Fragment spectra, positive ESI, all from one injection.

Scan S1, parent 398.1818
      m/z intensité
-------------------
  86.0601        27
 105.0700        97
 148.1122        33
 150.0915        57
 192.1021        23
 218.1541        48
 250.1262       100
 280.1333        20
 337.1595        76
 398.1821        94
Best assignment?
By mass alone: 150.0915 C9H12NO+, 148.1122 C10H14N+, 105.0700 C8H9+, 86.0601 C4H8NO+. Formula: undetermined. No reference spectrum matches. Elutes at 4.3 min.

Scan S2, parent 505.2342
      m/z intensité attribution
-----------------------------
 105.0700        12   C8H9+
 121.0649        13  C8H9O+
 214.1229        55 C14H16NO+
 230.1178         9 C14H16NO2+
 240.1386        37 C16H18NO+
 256.1336        13 C16H18NO2+
 258.1492        66 C16H20NO2+
 274.1078       100 C15H16NO4+
 274.1438        38 C16H20NO3+
 275.1111         7
What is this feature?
Ion formula probably C29H33N2O6+. This scan alone may not settle the call. Estimated probability 0.66. Elutes at 4.4 min.

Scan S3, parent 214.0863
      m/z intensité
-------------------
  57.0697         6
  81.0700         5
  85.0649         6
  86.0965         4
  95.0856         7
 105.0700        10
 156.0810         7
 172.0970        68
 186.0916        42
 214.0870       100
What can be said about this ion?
The ion is C13H12NO2+. This ion alone may not settle the call. Elutes at 4.4 min.

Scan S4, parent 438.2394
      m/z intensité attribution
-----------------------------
  70.0653         8  C4H8N+
  86.0965        29 C5H12N+
 124.0758        18 C7H10NO+
 156.0809         7 C11H10N+
 184.1334        14 C10H18NO2+
 212.1283        19 C11H18NO3+
 215.1178        11 C13H15N2O+
 218.1177        19 C13H16NO2+
 236.1283       100 C13H18NO3+
 237.1317         9
Annotation?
Ion formula probably C25H32N3O4+. Estimated probability 0.52. Elutes at 4.4 min.

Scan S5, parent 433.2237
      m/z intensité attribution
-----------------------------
 130.0652        20  C9H8N+
 156.0809        78 C11H10N+
 173.1075        98 C11H13N2+
 174.1109         7
 198.0915         7 C13H12NO+
 213.1024        21 C13H13N2O+
 215.1180       100 C13H15N2O+
 216.1213         9
 231.1129        25 C13H15N2O2+
 415.0595        10
Which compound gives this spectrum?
Ion formula probably C25H29N4O3+. Estimated probability 0.51. Elutes at 4.5 min.

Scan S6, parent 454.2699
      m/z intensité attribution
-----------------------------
 173.1076         5 C11H13N2+
 215.1179         5 C13H15N2O+
 220.1333        10 C13H18NO2+
 234.1491        51 C14H20NO2+
 237.1000        24 C12H15NO4+•
 240.0871        51
 241.0949        10
 252.1596       100 C14H22NO3+
 253.1630        10
 413.2123        15
What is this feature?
Ion formula probably C26H36N3O4+. Estimated probability 0.57. Elutes at 4.5 min.

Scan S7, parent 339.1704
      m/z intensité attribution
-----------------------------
 105.0701         4   C8H9+
 137.0599       100 C8H9O2+
 138.0634         5
 144.0809        48 C10H10N+
 203.1181        51 C12H15N2O+
 241.9698         5
 259.0604        21
 287.0391         7
 333.0284        13
 339.1717        10 precursor
Annotation?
C20H23N2O3+; most likely C20H22N2O3 as [M+H]+. No structure assigned. Estimated probability 0.87. Elutes at 4.5 min.

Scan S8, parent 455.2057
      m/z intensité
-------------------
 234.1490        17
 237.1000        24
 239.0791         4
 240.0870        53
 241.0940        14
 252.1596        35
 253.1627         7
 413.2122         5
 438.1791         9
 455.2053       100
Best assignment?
Mass differences fit NH3 to 438.1791. Ranked ion formulas (unconfirmed): C18H35N2O9S+ 0.30. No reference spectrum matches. Elutes at 4.5 min.

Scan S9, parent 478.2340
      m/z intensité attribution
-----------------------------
 124.0758       100 C7H10NO+
 173.1075         8 C11H13N2+
 214.1228        11 C14H16NO+
 215.1176        13 C13H15N2O+
 228.1020        20 C14H14NO2+
 240.1384        11 C16H18NO+
 246.1126        17 C14H16NO3+
 258.1490        17 C16H20NO2+
 276.1232        56 C15H18NO4+
 326.1864        14 C19H24N3O2+
Annotation?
Ion formula probably C27H32N3O5+. Estimated probability 0.62. Elutes at 4.5 min.

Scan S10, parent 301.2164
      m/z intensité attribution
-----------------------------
  71.0493        34  C4H7O+
 105.0700        26   C8H9+
 107.0856        28  C8H11+
 133.1013        59 C10H13+
 163.0729        71
 163.1118        64 C11H15O+
 177.0885        48
 191.1433        28 C13H19O+
 207.0991        30
 301.2165       100 precursor
Which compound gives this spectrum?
The ion is C20H29O2+. Estimated probability 0.95. Elutes at 4.5 min.

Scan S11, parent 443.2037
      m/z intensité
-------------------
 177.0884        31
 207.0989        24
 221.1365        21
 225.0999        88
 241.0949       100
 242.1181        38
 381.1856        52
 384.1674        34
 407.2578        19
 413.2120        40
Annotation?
Ranked ion formulas (unconfirmed): C21H35N2O4S2+ 0.10. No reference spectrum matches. Elutes at 4.6 min.

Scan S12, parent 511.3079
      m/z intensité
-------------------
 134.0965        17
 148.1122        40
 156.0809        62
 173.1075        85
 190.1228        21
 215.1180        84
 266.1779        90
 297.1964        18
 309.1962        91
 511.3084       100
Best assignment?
By mass alone: 173.1075 C11H13N2+, 156.0809 C11H10N+, 148.1122 C10H14N+, 134.0965 C9H12N+. Formula: undetermined. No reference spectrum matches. Elutes at 4.6 min.

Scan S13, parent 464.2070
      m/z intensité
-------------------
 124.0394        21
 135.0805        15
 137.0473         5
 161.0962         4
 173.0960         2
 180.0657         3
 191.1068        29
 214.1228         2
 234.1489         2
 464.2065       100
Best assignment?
Ranked ion formulas (unconfirmed): C27H30NO6+ 0.81. If right, neutral C27H29NO6, [M+H]+. If C27H30NO6+: fragments: 234.1489 C14H20NO2+, 214.1228 C14H16NO+, 191.1068 C12H15O2+, 180.0657 C9H10NO3+, 173.0960 C12H13O+, 161.0962 C11H13O+, 135.0805 C9H11O+, 124.0394 C6H6NO2+. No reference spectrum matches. Elutes at 4.6 min.

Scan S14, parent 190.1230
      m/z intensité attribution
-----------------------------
 118.0652         3 C8H8N+ loss of C4H8O
 134.0601         6 C8H8NO+ loss of C4H8
 139.9824         3
 144.0809         9 C10H10N+ loss of C2H6O
 148.0756         3 C9H10NO+ loss of C3H6
 148.1121         4 C10H14N+ loss of C2H2O
 149.0235         8
 160.0757         4 C10H10NO+ loss of C2H6
 167.9772         7
 190.1228       100 precursor
Which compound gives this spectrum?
Ion formula probably C12H16NO+. Estimated probability 0.61. Elutes at 4.8 min.

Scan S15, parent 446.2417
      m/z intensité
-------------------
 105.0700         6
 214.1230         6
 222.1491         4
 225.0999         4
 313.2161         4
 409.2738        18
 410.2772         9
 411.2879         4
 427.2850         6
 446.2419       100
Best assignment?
By mass alone: 105.0700 C8H9+. Formula: undetermined. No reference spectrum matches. Elutes at 4.8 min.

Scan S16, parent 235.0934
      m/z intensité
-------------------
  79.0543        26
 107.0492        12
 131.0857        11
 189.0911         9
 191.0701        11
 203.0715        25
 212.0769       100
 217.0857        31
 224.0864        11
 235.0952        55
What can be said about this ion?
The ion is C11H16NaO4+. This ion alone may not settle the call. Elutes at 4.8 min.

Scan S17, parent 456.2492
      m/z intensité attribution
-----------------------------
 105.0700        11   C8H9+
 140.1072        13 C8H14NO+
 156.0810        12 C11H10N+
 173.1077        14 C11H13N2+
 214.1220        12 C14H16NO+
 215.1178        22 C13H15N2O+
 220.1334       100 C13H18NO2+
 226.1227        26 C15H16NO+
 254.1389        17 C13H20NO4+
 422.2441         9
What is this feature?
C25H34N3O5+; most likely C25H33N3O5 as [M+H]+. No structure assigned. Estimated probability 0.83. Elutes at 4.8 min.

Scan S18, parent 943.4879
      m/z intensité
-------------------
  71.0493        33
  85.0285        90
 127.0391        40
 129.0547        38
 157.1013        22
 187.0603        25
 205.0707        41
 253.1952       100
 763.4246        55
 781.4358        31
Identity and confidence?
Mass differences fit C6H10O5 to 781.4358, C6H12O6 to 763.4246. By mass alone: 157.1013 C12H13+, 129.0547 C6H9O3+, 127.0391 C6H7O3+, 85.0285 C4H5O2+, 71.0493 C4H7O+. Formula: undetermined. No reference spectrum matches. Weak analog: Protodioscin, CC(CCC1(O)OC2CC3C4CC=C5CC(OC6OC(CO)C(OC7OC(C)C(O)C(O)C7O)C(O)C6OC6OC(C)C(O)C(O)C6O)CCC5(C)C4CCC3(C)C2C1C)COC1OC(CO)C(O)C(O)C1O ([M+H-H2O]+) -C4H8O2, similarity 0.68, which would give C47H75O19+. Elutes at 4.8 min.

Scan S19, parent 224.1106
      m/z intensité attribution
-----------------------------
 112.0758         8 C6H10NO+
 122.0965        29 C8H12N+
 123.0441        22
 148.1121        12 C10H14N+ loss of C2H4OS
 164.1071        59 C10H14NO+ loss of C2H4S
 182.1001       100 C10H16NS+ loss of C2H2O
 183.1019        57
 184.0965        33
 190.1228         6 C12H16NO+ loss of H2S
 224.1101        54 precursor
Annotation?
Ion formula probably C12H18NOS+. Estimated probability 0.73. Elutes at 4.9 min.

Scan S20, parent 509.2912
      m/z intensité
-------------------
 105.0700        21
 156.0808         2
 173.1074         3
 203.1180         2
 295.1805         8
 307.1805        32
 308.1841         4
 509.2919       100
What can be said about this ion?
By mass alone: 173.1074 C11H13N2+, 156.0808 C11H10N+, 105.0700 C8H9+. Formula: undetermined. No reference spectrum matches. Elutes at 4.9 min.

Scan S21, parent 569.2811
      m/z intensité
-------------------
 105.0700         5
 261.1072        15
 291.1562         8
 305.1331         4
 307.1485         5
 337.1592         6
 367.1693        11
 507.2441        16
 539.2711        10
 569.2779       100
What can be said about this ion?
Mass differences fit CH2O to 539.2711. By mass alone: 105.0700 C8H9+. Formula: undetermined. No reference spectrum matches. Elutes at 5.0 min.

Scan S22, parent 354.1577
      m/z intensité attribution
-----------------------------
 107.0857        11  C8H11+
 121.1013        25  C9H13+
 125.0962        15 C8H13O+
 143.1068        24
 149.0962        12 C10H13O+
 177.0911        28
 215.1264        15
 299.2005        20
 317.2113        17
 354.1580       100 precursor
Which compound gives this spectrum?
C21H21N3NaO+; most likely C21H21N3O as [M+Na]+. No structure assigned. This ion alone may not settle the call. Estimated probability 0.91. Elutes at 5.0 min.

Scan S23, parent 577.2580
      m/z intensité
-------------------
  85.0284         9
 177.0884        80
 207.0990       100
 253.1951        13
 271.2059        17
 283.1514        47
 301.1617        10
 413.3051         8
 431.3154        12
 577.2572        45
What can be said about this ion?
By mass alone: 85.0284 C4H5O2+. Formula: undetermined. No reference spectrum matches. Elutes at 5.1 min.

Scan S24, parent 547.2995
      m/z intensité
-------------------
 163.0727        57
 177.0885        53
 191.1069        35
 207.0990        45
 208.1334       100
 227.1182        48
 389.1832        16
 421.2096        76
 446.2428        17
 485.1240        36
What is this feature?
Ranked ion formulas (unconfirmed): C27H44N2NaO8+ 0.18. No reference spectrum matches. Elutes at 5.1 min.

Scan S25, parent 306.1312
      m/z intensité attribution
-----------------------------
  70.0652        24  C4H8N+
  95.0856        24  C7H11+
 109.1013        16  C8H13+
 113.0598        16 C6H9O2+
 135.1169        16 C10H15+
 136.1121        21 C9H14N+
 147.1169        15 C11H15+
 194.0790        60 C8H13NNaO3+
 218.1155        16 C11H17NNaO2+ loss of C3H4O3
 306.1311       100 precursor
Identity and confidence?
Ion formula probably C14H21NNaO5+. Estimated probability 0.69. Elutes at 5.1 min.

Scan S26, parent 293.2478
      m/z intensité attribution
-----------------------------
  81.0700        34   C6H9+
  95.0856        35  C7H11+
 107.0856        35  C8H11+
 109.1013        36  C8H13+
 135.1170        34 C10H15+
 149.1326        36 C11H17+
 189.1639        49 C14H21+
 257.0810       100
 275.0916        33
 293.2477        46 precursor
Annotation?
The ion is C19H33O2+. Estimated probability 0.99. Elutes at 5.1 min.

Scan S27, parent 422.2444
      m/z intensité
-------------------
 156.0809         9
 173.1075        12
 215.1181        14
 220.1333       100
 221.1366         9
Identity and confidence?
Ranked ion formulas (unconfirmed): C25H32N3O3+ 0.78. If right, neutral C25H31N3O3, [M+H]+. If C25H32N3O3+: peaks explained: 220.1333 C13H18NO2+, 215.1181 C13H15N2O+, 173.1075 C11H13N2+, 156.0809 C11H10N+. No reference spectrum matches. Elutes at 5.2 min.

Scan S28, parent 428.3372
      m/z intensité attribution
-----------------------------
 105.0700        66   C8H9+
 107.0856        35  C8H11+
 119.0857        35  C9H11+
 121.1013        33  C9H13+
 143.1068        38 C8H15O2+
 147.1169        51 C11H15+
 201.1641        54 C15H21+
 226.1229       100
 250.1441        36
 411.2900        33
What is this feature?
C24H46NO5+; most likely C24H42O5 as [M+NH4]+. No structure assigned. Estimated probability 0.76. Elutes at 5.2 min.

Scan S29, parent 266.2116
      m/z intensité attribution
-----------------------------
  69.0700        18   C5H9+
  95.0856        21  C7H11+
  97.1012        26  C7H13+
 109.1012        21  C8H13+
 133.1013        18 C10H13+
 165.1638        20 C12H21+
 189.1638        73 C14H21+ loss of C2H7NO2
 207.1744       100 C14H23O+ loss of C2H5NO
 224.1282        42
 225.1849        47 C14H25O2+ loss of C2H3N
Best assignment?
Ion formula probably C16H28NO2+. Estimated probability 0.83. Elutes at 5.3 min.

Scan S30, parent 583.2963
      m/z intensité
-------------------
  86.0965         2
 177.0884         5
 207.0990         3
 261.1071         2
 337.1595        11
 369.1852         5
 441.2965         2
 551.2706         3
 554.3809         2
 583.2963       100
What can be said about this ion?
Mass differences fit CH4O to 551.2706. By mass alone: 86.0965 C5H12N+. Commonly read as 86.0965 (leucine or isoleucine immonium), though other structures fit. Formula: undetermined. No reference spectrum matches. Elutes at 5.3 min.

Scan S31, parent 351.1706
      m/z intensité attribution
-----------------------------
 105.0700         9   C8H9+
 137.0599        57 C8H9O2+
 156.0808         6 C11H10N+
 173.1075        49 C11H13N2+
 187.0868        14 C11H11N2O+
 188.1070        10 C12H14NO+
 215.1180       100 C13H15N2O+
 216.1214         8
 292.1335         4 C19H18NO2+ loss of C2H5NO
 351.1709        50 precursor
What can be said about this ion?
C21H23N2O3+; most likely C21H22N2O3 as [M+H]+. No structure assigned. Estimated probability 0.84. Elutes at 5.4 min.

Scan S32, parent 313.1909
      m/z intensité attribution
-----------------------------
  83.0856         7  C6H11+
 152.1070         4 C9H14NO+
 162.0914         4 C10H12NO+
 176.1071        14 C11H14NO+
 192.1384         3 C12H18NO+
 202.1228         7 C13H16NO+
 216.1385         4 C14H18NO+ loss of C5H7NO
 270.1365        14 C16H18N2O2+•
 273.0759         8
 313.1910       100 precursor
Which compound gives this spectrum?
Ion formula probably C19H25N2O2+. Estimated probability 0.68. Elutes at 5.4 min.

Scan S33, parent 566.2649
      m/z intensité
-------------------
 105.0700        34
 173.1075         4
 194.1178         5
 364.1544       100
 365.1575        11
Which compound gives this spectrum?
By mass alone: 105.0700 C8H9+. Formula: undetermined. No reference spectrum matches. Elutes at 5.4 min.

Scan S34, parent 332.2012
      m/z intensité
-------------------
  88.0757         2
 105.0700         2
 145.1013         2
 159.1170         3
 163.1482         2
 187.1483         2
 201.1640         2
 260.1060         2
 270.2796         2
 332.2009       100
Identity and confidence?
By mass alone: 163.1482 C12H19+, 159.1170 C12H15+, 145.1013 C11H13+, 105.0700 C8H9+, 88.0757 C4H10NO+. Formula: undetermined. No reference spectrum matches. Elutes at 5.5 min.

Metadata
Organism: Alternaria
Instrument: Q Exactive
Study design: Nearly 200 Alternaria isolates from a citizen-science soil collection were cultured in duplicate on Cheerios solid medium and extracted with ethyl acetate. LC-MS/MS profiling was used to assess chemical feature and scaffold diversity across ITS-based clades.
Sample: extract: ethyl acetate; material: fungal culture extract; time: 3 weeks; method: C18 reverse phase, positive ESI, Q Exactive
Dataset: Chemical and Genetic Fungal Diversity
Keywords: LCMS, ALTERNARIA
Repository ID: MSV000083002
